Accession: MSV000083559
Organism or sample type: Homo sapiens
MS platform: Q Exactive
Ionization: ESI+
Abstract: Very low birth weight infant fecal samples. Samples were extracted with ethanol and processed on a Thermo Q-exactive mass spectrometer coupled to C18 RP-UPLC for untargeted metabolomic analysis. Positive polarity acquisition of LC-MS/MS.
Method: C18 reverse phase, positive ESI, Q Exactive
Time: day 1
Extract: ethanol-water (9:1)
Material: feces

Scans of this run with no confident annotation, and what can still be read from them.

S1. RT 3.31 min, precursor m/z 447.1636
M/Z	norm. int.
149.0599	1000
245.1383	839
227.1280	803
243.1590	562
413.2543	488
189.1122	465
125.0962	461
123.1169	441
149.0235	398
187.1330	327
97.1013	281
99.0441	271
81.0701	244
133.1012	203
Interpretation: Ion formula probably C23H27O9+. Another ion of the same compound would help confirm this.
Fragment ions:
- 81.0701 C6H9+
- 97.1013 C7H13+
- 99.0441 C5H7O2+
- 123.1169 C9H15+
- 125.0962 C8H13O+
- 133.1012 C10H13+
- 149.0235 C8H5O3+
- 149.0599 C9H9O2+
- 187.1330 C10H19O3+
- 189.1122 C9H17O4+
- 227.1280 C12H19O4+
- 245.1383 C12H21O5+

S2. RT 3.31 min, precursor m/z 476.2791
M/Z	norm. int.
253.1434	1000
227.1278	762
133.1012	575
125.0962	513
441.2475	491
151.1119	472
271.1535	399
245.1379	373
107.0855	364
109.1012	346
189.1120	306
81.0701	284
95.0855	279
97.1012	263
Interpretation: By mass alone: 133.1012 C10H13+, 109.1012 C8H13+, 107.0855 C8H11+, 97.1012 C7H13+, 95.0855 C7H11+, 81.0701 C6H9+. No confident formula. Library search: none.

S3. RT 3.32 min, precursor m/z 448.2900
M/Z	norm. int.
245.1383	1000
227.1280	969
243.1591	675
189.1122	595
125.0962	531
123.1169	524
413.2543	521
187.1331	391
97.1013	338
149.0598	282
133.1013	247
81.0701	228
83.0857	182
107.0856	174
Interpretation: Ion formula probably C22H42NO8+.
Fragment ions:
- 81.0701 C6H9+
- 83.0857 C6H11+
- 97.1013 C7H13+
- 107.0856 C8H11+
- 123.1169 C9H15+
- 125.0962 C8H13O+
- 133.1013 C10H13+
- 149.0598 C9H9O2+
- 187.1331 C10H19O3+
- 189.1122 C9H17O4+
- 227.1280 C12H19O4+
- 243.1591 C13H23O4+
- 245.1383 C12H21O5+
- 413.2543 C22H37O7+

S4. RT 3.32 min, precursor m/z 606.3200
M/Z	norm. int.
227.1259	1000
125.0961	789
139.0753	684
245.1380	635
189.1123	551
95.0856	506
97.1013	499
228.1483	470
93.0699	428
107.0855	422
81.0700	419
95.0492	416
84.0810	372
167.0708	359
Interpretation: By mass alone: 107.0855 C8H11+, 97.1013 C7H13+, 95.0856 C7H11+, 93.0699 C7H9+, 84.0810 C5H10N+, 81.0700 C6H9+. Possible markers: 84.0810 (lysine or pipecolate immonium). No confident formula. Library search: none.

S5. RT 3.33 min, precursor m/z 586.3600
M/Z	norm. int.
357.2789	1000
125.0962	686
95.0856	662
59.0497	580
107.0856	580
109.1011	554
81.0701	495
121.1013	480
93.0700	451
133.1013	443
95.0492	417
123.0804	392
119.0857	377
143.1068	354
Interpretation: C30H52NO10+; most likely C30H48O10 as [M+NH4]+. No structure assigned. A better scan would help confirm this.
Fragment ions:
- 59.0497 C3H7O+
- 81.0701 C6H9+
- 93.0700 C7H9+
- 95.0492 C6H7O+
- 95.0856 C7H11+
- 107.0856 C8H11+
- 109.1011 C8H13+
- 119.0857 C9H11+
- 121.1013 C9H13+
- 123.0804 C8H11O+
- 125.0962 C8H13O+
- 133.1013 C10H13+
- 143.1068 C8H15O2+
- 357.2789 C24H37O2+
Candidates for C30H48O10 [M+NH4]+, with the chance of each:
- CC(CCC(=O)O)C1CCC2C3C(O)CC4CC(OC5OC(C(=O)O)C(O)C(O)C5O)CCC4(C)C3CCC12C 10%
- chenodeoxycholoyl-24-O-(beta-glucuronate), CC(CCC(=O)OC1OC(C(=O)O)C(O)C(O)C1O)C1CCC2C3C(O)CC4CC(O)CCC4(C)C3CCC12C 8%
- hyodeoxycholate 6-O-(beta-glucuronate), CC(CCC(=O)O)C1CCC2C3CC(OC4OC(C(=O)O)C(O)C(O)C4O)C4CC(O)CCC4(C)C3CCC12C 4%
- deoxycholic acid 3-glucuronide, CC(CCC(=O)O)C1CCC2C3CCC4CC(OC5OC(C(=O)O)C(O)C(O)C5O)CCC4(C)C3CC(O)C12C 3%
- not listed 75%

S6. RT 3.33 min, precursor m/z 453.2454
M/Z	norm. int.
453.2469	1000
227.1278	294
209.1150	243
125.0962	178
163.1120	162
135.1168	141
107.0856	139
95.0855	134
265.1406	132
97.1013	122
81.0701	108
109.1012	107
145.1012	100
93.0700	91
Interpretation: Ion formula probably C24H37O8+. Another ion of the same compound would help confirm this.
Fragment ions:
- 81.0701 C6H9+
- 93.0700 C7H9+
- 95.0855 C7H11+
- 97.1013 C7H13+
- 107.0856 C8H11+
- 109.1012 C8H13+
- 125.0962 C8H13O+
- 135.1168 C10H15+
- 145.1012 C11H13+
- 163.1120 C11H15O+
- 227.1278 C12H19O4+
- 453.2469 C24H37O8+ precursor

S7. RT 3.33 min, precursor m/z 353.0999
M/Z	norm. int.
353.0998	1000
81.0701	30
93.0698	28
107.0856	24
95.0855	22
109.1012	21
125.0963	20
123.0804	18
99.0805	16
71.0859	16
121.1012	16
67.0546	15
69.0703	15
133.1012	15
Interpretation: Ion formula probably C18H18NaO6+.
Fragment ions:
- 67.0546 C5H7+
- 69.0703 C5H9+
- 71.0859 C5H11+
- 81.0701 C6H9+
- 93.0698 C7H9+
- 95.0855 C7H11+
- 99.0805 C6H11O+
- 107.0856 C8H11+
- 109.1012 C8H13+
- 121.1012 C9H13+
- 123.0804 C8H11O+
- 125.0963 C8H13O+
- 133.1012 C10H13+
- 353.0998 C18H18NaO6+ precursor

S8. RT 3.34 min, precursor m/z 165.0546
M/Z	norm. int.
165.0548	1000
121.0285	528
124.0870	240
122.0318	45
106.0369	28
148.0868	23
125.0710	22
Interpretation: Ion formula probably C9H9O3+.
Fragment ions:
- 121.0285 C7H5O2+
- 165.0548 C9H9O3+ precursor

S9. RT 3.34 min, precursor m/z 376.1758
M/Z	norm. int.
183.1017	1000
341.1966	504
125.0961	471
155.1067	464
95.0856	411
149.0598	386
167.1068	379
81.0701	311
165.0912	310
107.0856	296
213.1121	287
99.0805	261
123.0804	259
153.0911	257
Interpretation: Ion formula probably C20H26NO6+. A better scan would help confirm this.
Fragment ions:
- 81.0701 C6H9+
- 95.0856 C7H11+
- 99.0805 C6H11O+
- 107.0856 C8H11+
- 123.0804 C8H11O+
- 125.0961 C8H13O+
- 149.0598 C9H9O2+
- 153.0911 C9H13O2+
- 155.1067 C9H15O2+
- 165.0912 C10H13O2+
- 167.1068 C10H15O2+
- 183.1017 C10H15O3+
- 213.1121 C11H17O4+

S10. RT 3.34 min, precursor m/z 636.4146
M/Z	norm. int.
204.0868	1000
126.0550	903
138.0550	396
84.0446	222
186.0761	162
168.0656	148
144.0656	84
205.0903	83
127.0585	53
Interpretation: By mass alone: 144.0656 C6H10NO3+, 84.0446 C4H6NO+. Possible markers: 84.0446 (glutamate or glutamine fragment). No confident formula. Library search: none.

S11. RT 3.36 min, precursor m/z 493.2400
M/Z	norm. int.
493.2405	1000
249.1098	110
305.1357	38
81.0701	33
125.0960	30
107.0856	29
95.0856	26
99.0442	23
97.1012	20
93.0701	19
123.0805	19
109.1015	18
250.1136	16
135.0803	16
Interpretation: C24H38NaO9+; most likely C24H38O9 as [M+Na]+. No structure assigned.
Fragment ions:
- 81.0701 C6H9+
- 93.0701 C7H9+
- 95.0856 C7H11+
- 97.1012 C7H13+
- 99.0442 C5H7O2+
- 107.0856 C8H11+
- 109.1015 C8H13+
- 123.0805 C8H11O+
- 125.0960 C8H13O+
- 135.0803 C9H11O+
- 249.1098 C12H18NaO4+
- 305.1357 C15H22NaO5+
- 493.2405 C24H38NaO9+ precursor

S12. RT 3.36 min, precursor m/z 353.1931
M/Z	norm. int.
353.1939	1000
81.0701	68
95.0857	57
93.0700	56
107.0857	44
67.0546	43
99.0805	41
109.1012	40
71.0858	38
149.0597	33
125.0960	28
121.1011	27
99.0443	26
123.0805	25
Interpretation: Ion formula probably C19H29O6+. A better scan would help confirm this.
Fragment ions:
- 67.0546 C5H7+
- 71.0858 C5H11+
- 81.0701 C6H9+
- 93.0700 C7H9+
- 95.0857 C7H11+
- 99.0443 C5H7O2+
- 99.0805 C6H11O+
- 107.0857 C8H11+
- 109.1012 C8H13+
- 121.1011 C9H13+
- 123.0805 C8H11O+
- 125.0960 C8H13O+
- 149.0597 C9H9O2+
- 353.1939 C19H29O6+ precursor

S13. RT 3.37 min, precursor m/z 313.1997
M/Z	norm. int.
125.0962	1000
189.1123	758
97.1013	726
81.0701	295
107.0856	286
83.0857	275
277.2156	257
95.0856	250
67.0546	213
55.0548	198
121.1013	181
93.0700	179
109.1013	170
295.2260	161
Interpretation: Ion formula probably C17H29O5+.
Fragment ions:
- 55.0548 C4H7+
- 67.0546 C5H7+
- 81.0701 C6H9+
- 83.0857 C6H11+
- 93.0700 C7H9+
- 95.0856 C7H11+
- 97.1013 C7H13+
- 107.0856 C8H11+
- 109.1013 C8H13+
- 121.1013 C9H13+
- 125.0962 C8H13O+
- 189.1123 C9H17O4+

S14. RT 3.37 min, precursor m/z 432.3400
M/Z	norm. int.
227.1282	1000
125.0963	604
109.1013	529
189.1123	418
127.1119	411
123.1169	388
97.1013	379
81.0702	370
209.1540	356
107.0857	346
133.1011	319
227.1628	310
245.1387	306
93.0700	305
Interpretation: By mass alone: 133.1011 C10H13+, 123.1169 C9H15+, 109.1013 C8H13+, 107.0857 C8H11+, 97.1013 C7H13+, 93.0700 C7H9+, 81.0702 C6H9+. No confident formula. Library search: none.

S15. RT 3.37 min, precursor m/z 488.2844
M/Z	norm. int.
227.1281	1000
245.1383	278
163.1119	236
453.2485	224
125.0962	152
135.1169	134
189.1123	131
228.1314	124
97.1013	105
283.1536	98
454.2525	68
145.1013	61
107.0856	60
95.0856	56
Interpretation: Ion formula probably C24H42NO9+. Another ion of the same compound would help confirm this.
Fragment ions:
- 95.0856 C7H11+
- 97.1013 C7H13+
- 107.0856 C8H11+
- 125.0962 C8H13O+
- 135.1169 C10H15+
- 145.1013 C11H13+
- 163.1119 C11H15O+
- 189.1123 C9H17O4+
- 227.1281 C12H19O4+
- 245.1383 C12H21O5+
- 283.1536 C15H23O5+
- 453.2485 C24H37O8+

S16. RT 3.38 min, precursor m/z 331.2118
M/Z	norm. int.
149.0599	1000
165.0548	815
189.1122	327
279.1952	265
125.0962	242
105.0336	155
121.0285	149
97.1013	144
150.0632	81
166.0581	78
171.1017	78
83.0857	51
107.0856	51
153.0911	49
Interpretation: C17H31O6+; most likely C17H30O6 as [M+H]+. No structure assigned.
Fragment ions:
- 83.0857 C6H11+
- 97.1013 C7H13+
- 105.0336 C7H5O+
- 107.0856 C8H11+
- 121.0285 C7H5O2+
- 125.0962 C8H13O+
- 149.0599 C9H9O2+
- 153.0911 C9H13O2+
- 165.0548 C9H9O3+
- 171.1017 C9H15O3+
- 189.1122 C9H17O4+

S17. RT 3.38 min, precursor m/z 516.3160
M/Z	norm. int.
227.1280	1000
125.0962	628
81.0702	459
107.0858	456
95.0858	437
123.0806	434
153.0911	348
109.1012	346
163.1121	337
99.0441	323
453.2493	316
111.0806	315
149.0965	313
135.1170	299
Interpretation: Ion formula probably C26H46NO9+.
Fragment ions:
- 81.0702 C6H9+
- 95.0858 C7H11+
- 99.0441 C5H7O2+
- 107.0858 C8H11+
- 109.1012 C8H13+
- 111.0806 C7H11O+
- 123.0806 C8H11O+
- 125.0962 C8H13O+
- 135.1170 C10H15+
- 149.0965 C10H13O+
- 153.0911 C9H13O2+
- 163.1121 C11H15O+
- 227.1280 C12H19O4+
- 453.2493 C24H37O8+
Candidates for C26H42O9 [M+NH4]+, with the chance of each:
- Pseudomonic acid D, CC(=CC(=O)OCCCCC=CCCC(=O)O)CC1OCC(CC2OC2C(C)C(C)O)C(O)C1O 43%
- not listed 57%

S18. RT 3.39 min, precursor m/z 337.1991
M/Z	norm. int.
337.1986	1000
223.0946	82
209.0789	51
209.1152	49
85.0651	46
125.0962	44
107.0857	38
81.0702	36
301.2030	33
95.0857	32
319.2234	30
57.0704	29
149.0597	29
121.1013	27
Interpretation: Ion formula probably C19H29O5+. A better scan would help confirm this.
Fragment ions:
- 57.0704 C4H9+
- 81.0702 C6H9+
- 85.0651 C5H9O+
- 95.0857 C7H11+
- 107.0857 C8H11+
- 121.1013 C9H13+
- 125.0962 C8H13O+
- 149.0597 C9H9O2+
- 337.1986 C19H29O5+ precursor

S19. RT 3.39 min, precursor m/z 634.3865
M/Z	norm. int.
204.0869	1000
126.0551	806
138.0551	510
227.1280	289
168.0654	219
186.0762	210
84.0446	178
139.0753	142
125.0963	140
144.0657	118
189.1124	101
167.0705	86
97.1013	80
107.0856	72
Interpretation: By mass alone: 144.0657 C6H10NO3+, 107.0856 C8H11+, 97.1013 C7H13+, 84.0446 C4H6NO+. Possible markers: 84.0446 (glutamate or glutamine fragment). Tentative formulas, best first: C35H57NO7P+ (score 0.38, explains 97%). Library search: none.

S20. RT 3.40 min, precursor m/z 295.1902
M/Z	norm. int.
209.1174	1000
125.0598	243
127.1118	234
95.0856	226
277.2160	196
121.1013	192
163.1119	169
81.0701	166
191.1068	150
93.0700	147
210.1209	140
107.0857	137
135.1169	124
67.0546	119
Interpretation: C17H27O4+; most likely C17H26O4 as [M+H]+. No structure assigned.
Fragment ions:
- 67.0546 C5H7+
- 81.0701 C6H9+
- 93.0700 C7H9+
- 95.0856 C7H11+
- 107.0857 C8H11+
- 121.1013 C9H13+
- 125.0598 C7H9O2+
- 127.1118 C8H15O+
- 135.1169 C10H15+
- 163.1119 C11H15O+
- 191.1068 C12H15O2+
- 209.1174 C12H17O3+

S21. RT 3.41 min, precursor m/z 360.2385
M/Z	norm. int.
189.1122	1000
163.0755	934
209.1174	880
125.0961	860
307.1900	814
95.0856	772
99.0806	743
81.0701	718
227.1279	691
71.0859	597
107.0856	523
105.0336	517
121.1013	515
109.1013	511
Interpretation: A weak lead: FA 18:3;O4, C18H30O6, [M+NH4]+.
Fragment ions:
- 71.0859 C5H11+
- 81.0701 C6H9+
- 95.0856 C7H11+
- 99.0806 C6H11O+
- 105.0336 C7H5O+
- 107.0856 C8H11+
- 109.1013 C8H13+
- 121.1013 C9H13+
- 125.0961 C8H13O+
- 163.0755 C10H11O2+
- 189.1122 C9H17O4+
- 227.1279 C12H19O4+
- 307.1900 C18H27O4+

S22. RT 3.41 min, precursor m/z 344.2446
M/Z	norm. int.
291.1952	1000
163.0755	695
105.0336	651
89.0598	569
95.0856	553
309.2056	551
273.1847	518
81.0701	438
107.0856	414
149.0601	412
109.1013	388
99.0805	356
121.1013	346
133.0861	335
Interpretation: C18H34NO5+; most likely C18H30O5 as [M+NH4]+. No structure assigned.
Fragment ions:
- 81.0701 C6H9+
- 95.0856 C7H11+
- 99.0805 C6H11O+
- 105.0336 C7H5O+
- 107.0856 C8H11+
- 109.1013 C8H13+
- 121.1013 C9H13+
- 149.0601 C9H9O2+
- 163.0755 C10H11O2+
- 273.1847 C18H25O2+
- 291.1952 C18H27O3+
- 309.2056 C18H29O4+

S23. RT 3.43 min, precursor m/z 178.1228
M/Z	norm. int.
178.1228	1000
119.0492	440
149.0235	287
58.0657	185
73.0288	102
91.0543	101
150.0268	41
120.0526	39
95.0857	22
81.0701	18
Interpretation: C11H16NO+; most likely C11H16NO as [M]+. No structure assigned.
Fragment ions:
- 58.0657 C3H8N+
- 81.0701 C6H9+
- 91.0543 C7H7+
- 95.0857 C7H11+
- 119.0492 C8H7O+
- 178.1228 C11H16NO+ precursor
Candidates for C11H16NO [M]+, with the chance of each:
- (2-formylphenyl)methyl-trimethylazanium, C[N+](C)(C)Cc1ccccc1C=O 30%
- (3-formylphenyl)methyl-trimethylazanium, C[N+](C)(C)Cc1cccc(C=O)c1 25%
- trimethyl(phenacyl)azanium, C[N+](C)(C)CC(=O)c1ccccc1 9%
- not listed 36%

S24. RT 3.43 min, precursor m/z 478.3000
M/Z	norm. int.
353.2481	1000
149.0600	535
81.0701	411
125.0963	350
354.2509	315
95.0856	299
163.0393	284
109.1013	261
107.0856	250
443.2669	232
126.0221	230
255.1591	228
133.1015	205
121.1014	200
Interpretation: Ion formula C23H44NO9+; adduct and structure open. A better scan would help confirm this.
Fragment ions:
- 81.0701 C6H9+
- 95.0856 C7H11+
- 107.0856 C8H11+
- 109.1013 C8H13+
- 121.1014 C9H13+
- 125.0963 C8H13O+
- 133.1015 C10H13+
- 149.0600 C9H9O2+
- 163.0393 C9H7O3+
- 255.1591 C14H23O4+
- 443.2669 C23H39O8+

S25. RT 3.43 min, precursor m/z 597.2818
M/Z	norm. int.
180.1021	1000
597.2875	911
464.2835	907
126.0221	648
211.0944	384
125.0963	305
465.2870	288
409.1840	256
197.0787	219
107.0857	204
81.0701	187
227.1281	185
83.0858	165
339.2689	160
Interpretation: By mass alone: 107.0857 C8H11+, 83.0858 C6H11+, 81.0701 C6H9+. No confident formula. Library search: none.

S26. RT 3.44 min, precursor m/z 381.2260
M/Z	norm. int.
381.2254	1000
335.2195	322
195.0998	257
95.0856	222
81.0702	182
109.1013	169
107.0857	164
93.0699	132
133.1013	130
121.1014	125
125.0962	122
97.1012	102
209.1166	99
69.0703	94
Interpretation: Ion formula probably C21H33O6+. A better scan would help confirm this.
Fragment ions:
- 69.0703 C5H9+
- 81.0702 C6H9+
- 93.0699 C7H9+
- 95.0856 C7H11+
- 97.1012 C7H13+
- 107.0857 C8H11+
- 109.1013 C8H13+
- 121.1014 C9H13+
- 125.0962 C8H13O+
- 133.1013 C10H13+
- 209.1166 C12H17O3+
- 335.2195 C20H31O4+
- 381.2254 C21H33O6+ precursor

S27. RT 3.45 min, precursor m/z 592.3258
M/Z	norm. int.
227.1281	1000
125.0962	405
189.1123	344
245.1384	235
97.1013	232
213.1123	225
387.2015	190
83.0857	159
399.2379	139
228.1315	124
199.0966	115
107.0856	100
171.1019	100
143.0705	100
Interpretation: By mass alone: 107.0856 C8H11+, 97.1013 C7H13+, 83.0857 C6H11+. Tentative formulas, best first: C35H46NO7+ (score 0.16, explains 96%). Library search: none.

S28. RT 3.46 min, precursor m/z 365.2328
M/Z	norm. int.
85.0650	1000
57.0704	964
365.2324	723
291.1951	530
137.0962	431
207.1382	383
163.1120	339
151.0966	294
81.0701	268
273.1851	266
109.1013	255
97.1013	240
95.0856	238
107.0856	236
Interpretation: Ion formula C21H33O5+; adduct and structure open. A better scan would help confirm this.
Fragment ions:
- 57.0704 C4H9+
- 81.0701 C6H9+
- 85.0650 C5H9O+
- 95.0856 C7H11+
- 97.1013 C7H13+
- 107.0856 C8H11+
- 109.1013 C8H13+
- 137.0962 C9H13O+
- 151.0966 C6H15O4+
- 163.1120 C11H15O+
- 207.1382 C13H19O2+
- 273.1851 C18H25O2+
- 291.1951 C18H27O3+
- 365.2324 C21H33O5+ precursor

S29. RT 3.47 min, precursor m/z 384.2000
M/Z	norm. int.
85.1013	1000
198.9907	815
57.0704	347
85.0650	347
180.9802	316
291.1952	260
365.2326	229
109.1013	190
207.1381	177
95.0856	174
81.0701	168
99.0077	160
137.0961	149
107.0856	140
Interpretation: By mass alone: 109.1013 C8H13+, 107.0856 C8H11+, 99.0077 C4H3O3+, 95.0856 C7H11+, 85.1013 C6H13+, 81.0701 C6H9+, 57.0704 C4H9+. No confident formula. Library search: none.
